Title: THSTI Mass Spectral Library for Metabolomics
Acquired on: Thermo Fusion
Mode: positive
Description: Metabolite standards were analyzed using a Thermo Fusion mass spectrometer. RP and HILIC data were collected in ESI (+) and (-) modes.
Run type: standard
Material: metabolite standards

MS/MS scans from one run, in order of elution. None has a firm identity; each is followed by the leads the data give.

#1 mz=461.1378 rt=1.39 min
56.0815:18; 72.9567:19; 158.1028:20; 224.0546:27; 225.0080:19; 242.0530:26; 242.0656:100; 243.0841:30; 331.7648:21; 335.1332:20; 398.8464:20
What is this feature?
Best ion formula, uncertain: C16H26N2NaO12+.

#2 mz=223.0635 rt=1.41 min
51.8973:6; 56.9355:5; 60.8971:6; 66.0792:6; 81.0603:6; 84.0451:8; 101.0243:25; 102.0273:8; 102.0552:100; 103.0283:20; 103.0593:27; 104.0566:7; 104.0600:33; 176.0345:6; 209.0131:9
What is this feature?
No formula scored well. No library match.

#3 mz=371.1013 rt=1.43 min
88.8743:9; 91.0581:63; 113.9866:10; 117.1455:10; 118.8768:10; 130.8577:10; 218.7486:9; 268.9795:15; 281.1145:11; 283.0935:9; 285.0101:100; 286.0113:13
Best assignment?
Reads as siloxane background ion. (p = 0.95)
